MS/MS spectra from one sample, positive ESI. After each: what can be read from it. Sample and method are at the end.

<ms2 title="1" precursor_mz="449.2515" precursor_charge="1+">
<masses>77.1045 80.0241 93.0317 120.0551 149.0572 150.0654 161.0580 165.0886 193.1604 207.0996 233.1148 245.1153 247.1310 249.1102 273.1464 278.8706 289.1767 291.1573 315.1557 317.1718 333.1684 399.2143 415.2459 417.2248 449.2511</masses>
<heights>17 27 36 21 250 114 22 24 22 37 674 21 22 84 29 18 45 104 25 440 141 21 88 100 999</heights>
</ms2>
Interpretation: Tentative composition C23H38NaO7+. This scan alone may not settle the call. Retention 154 s.
Fragment ions: 93.0317 C4H6NaO+; 149.0572 C7H10NaO2+; 207.0996 C10H16NaO3+; 233.1148 C12H18NaO3+; 249.1102 C12H18NaO4+; 273.1464 C15H22NaO3+; 291.1573 C15H24NaO4+; 333.1684 C17H26NaO5+; 417.2248 C22H34NaO6+ (CH4O lost); 449.2511 C23H38NaO7+ precursor

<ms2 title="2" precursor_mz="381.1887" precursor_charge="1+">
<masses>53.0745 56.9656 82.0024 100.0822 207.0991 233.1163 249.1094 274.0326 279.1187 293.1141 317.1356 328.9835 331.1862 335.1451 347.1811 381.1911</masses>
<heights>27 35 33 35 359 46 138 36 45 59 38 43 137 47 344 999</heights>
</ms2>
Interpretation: Composition C18H30NaO7+; not identified further. This ion alone may not settle the call. Retention 157 s.

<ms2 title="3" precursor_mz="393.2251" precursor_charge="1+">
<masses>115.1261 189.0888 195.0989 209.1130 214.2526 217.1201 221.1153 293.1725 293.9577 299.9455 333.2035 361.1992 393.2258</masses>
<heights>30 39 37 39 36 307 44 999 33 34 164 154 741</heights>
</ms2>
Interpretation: Tentative composition C20H34NaO6+. Retention 153 s.
Fragment ions: 217.1201 C12H18NaO2+; 221.1153 C11H18NaO3+; 293.1725 C15H26NaO4+; 361.1992 C19H30NaO5+ (CH4O lost); 393.2258 C20H34NaO6+ precursor

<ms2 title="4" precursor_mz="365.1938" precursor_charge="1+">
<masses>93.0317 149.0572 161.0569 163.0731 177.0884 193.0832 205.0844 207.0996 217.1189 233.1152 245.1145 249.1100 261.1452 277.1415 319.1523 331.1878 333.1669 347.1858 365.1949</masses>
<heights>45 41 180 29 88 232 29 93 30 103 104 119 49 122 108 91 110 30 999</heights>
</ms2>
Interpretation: Ion C18H30NaO6+, likely [M+Na]+ of C18H30O6; structure open. This scan alone may not settle the call. Retention 153 s.
Fragment ions: 93.0317 C4H6NaO+; 149.0572 C7H10NaO2+; 161.0569 C8H10NaO2+; 163.0731 C8H12NaO2+; 177.0884 C9H14NaO2+; 193.0832 C9H14NaO3+; 205.0844 C10H14NaO3+; 207.0996 C10H16NaO3+; 233.1152 C12H18NaO3+; 249.1100 C12H18NaO4+; 277.1415 C14H22NaO4+ (C4H8O2 lost); 319.1523 C16H24NaO5+ (C2H6O lost); 365.1949 C18H30NaO6+ precursor

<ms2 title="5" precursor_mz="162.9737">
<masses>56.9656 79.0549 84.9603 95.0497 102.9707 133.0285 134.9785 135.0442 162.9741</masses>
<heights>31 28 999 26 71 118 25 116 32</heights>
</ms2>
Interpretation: Reads as calcium adduct ion (CaC3H7O3S+). Retention 157 s.

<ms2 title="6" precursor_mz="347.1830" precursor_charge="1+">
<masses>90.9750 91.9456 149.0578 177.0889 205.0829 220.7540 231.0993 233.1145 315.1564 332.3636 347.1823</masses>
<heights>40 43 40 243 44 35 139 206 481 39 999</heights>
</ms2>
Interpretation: Tentative composition C18H28NaO5+. This scan alone may not settle the call. Retention 152 s.

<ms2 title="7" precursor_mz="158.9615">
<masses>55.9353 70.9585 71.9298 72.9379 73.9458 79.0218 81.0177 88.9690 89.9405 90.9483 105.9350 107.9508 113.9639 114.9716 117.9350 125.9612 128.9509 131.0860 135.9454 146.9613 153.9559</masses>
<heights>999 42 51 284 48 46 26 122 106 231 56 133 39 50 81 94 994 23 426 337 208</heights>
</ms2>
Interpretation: Likely inorganic or metal-containing ion. Retention 156 s.

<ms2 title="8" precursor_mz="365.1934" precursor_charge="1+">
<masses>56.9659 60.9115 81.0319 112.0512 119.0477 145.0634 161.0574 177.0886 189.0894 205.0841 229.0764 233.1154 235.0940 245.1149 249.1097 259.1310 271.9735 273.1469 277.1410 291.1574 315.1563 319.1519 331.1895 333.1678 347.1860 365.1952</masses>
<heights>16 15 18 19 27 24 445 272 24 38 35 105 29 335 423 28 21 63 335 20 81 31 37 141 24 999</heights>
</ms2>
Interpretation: Ion C18H30NaO6+, likely [M+Na]+ of C18H30O6; structure open. This scan alone may not settle the call. Retention 155 s.
Fragment ions: 81.0319 C3H6NaO+; 119.0477 C6H8NaO+; 145.0634 C8H10NaO+; 161.0574 C8H10NaO2+; 177.0886 C9H14NaO2+; 189.0894 C10H14NaO2+; 205.0841 C10H14NaO3+; 233.1154 C12H18NaO3+; 235.0940 C11H16NaO4+; 245.1149 C13H18NaO3+; 249.1097 C12H18NaO4+; 259.1310 C14H20NaO3+; 273.1469 C15H22NaO3+ (C3H8O3 lost); 277.1410 C14H22NaO4+ (C4H8O2 lost); 291.1574 C15H24NaO4+ (C3H6O2 lost); 319.1519 C16H24NaO5+ (C2H6O lost); 333.1678 C17H26NaO5+ (CH4O lost); 365.1952 C18H30NaO6+ precursor

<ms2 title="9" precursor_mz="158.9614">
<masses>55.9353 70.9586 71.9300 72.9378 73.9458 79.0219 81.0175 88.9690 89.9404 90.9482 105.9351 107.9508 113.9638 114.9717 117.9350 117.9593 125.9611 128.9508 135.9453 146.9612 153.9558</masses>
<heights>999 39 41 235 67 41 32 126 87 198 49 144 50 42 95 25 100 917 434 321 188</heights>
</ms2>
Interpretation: Likely inorganic or metal-containing ion. Retention 151 s.

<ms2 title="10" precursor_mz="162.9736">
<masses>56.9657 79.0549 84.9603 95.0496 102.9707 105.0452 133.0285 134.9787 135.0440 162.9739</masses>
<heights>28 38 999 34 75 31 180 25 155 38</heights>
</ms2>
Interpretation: Reads as calcium adduct ion (CaC3H7O3S+). Retention 151 s.

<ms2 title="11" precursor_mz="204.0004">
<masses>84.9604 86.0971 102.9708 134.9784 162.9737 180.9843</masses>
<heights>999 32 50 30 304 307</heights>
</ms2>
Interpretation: Likely inorganic or metal-containing ion. Retention 150 s.

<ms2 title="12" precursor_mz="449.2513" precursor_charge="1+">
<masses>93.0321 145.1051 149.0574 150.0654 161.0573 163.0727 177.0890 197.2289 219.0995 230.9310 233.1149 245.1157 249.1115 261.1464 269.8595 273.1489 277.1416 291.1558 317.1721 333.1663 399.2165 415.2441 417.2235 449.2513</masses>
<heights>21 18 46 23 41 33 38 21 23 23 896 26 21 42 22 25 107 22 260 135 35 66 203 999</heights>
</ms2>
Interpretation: Tentative composition C23H38NaO7+. This scan alone may not settle the call. Retention 156 s.
Fragment ions: 149.0574 C7H10NaO2+; 161.0573 C8H10NaO2+; 177.0890 C9H14NaO2+; 233.1149 C12H18NaO3+; 261.1464 C14H22NaO3+; 277.1416 C14H22NaO4+; 449.2513 C23H38NaO7+ precursor

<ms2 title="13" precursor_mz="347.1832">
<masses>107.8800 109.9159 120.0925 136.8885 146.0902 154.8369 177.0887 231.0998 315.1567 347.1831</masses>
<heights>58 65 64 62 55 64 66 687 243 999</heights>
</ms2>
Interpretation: Tentative composition C18H28NaO5+. This scan alone may not settle the call. Retention 149 s.
Fragment ions: 177.0887 C9H14NaO2+; 231.0998 C12H16NaO3+; 315.1567 C17H24NaO4+ (CH4O lost); 347.1831 C18H28NaO5+ precursor

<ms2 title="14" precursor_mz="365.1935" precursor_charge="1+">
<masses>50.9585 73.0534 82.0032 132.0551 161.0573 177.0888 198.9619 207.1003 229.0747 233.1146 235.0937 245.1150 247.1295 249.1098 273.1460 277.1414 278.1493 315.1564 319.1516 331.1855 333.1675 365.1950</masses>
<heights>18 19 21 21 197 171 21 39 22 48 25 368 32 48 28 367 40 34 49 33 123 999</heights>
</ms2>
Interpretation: Ion C18H30NaO6+, likely [M+Na]+ of C18H30O6; structure open. This scan alone may not settle the call. Retention 158 s.
Fragment ions: 161.0573 C8H10NaO2+; 177.0888 C9H14NaO2+; 207.1003 C10H16NaO3+; 233.1146 C12H18NaO3+; 245.1150 C13H18NaO3+; 249.1098 C12H18NaO4+; 273.1460 C15H22NaO3+ (C3H8O3 lost); 277.1414 C14H22NaO4+ (C4H8O2 lost); 319.1516 C16H24NaO5+ (C2H6O lost); 333.1675 C17H26NaO5+ (CH4O lost); 365.1950 C18H30NaO6+ precursor

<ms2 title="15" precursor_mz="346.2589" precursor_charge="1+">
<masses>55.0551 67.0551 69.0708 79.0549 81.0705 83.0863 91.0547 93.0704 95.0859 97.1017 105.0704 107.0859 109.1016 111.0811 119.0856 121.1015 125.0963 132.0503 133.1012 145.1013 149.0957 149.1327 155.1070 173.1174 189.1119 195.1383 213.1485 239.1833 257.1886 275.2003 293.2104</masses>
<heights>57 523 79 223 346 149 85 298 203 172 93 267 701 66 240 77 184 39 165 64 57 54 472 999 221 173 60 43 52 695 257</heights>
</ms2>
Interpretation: Ion C18H36NO5+, likely [M+NH4]+ of C18H32O5; structure open. Class: Fatty Acyls. Retention 154 s.
Fragment ions: 55.0551 C4H7+; 67.0551 C5H7+; 69.0708 C5H9+; 79.0549 C6H7+; 81.0705 C6H9+; 83.0863 C6H11+; 91.0547 C7H7+; 93.0704 C7H9+; 95.0859 C7H11+; 97.1017 C7H13+; 105.0704 C8H9+; 107.0859 C8H11+; 109.1016 C8H13+; 111.0811 C7H11O+; 119.0856 C9H11+; 121.1015 C9H13+; 125.0963 C8H13O+; 133.1012 C10H13+; 145.1013 C11H13+; 149.0957 C10H13O+; 149.1327 C11H17+; 155.1070 C9H15O2+; 173.1174 C9H17O3+; 189.1119 C9H17O4+; 213.1485 C12H21O3+

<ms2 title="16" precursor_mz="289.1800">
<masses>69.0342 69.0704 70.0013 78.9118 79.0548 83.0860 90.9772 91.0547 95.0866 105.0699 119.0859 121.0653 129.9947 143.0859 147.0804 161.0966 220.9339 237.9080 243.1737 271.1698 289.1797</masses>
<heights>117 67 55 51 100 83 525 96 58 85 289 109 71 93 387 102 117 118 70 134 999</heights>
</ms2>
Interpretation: Composition C18H25O3+; not identified further. Retention 150 s.
Fragment ions: 69.0342 C4H5O+; 69.0704 C5H9+; 79.0548 C6H7+; 83.0860 C6H11+; 91.0547 C7H7+; 95.0866 C7H11+; 105.0699 C8H9+; 119.0859 C9H11+; 121.0653 C8H9O+; 143.0859 C11H11+; 147.0804 C10H11O+; 161.0966 C11H13O+; 271.1698 C18H23O2+ (H2O lost); 289.1797 C18H25O3+ precursor

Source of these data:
Sample origin: Baliospermum solanifolium
Mass spectrometer: Q Exactive
Study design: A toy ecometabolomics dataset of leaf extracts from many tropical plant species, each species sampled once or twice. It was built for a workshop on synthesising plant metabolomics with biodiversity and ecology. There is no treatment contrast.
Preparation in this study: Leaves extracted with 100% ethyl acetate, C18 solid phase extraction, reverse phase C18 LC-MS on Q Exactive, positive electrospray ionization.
Extract: ethyl acetate (100%)
Method: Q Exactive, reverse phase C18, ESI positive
Material: leaves
Dataset: sdiv ecometabolomics toydataset
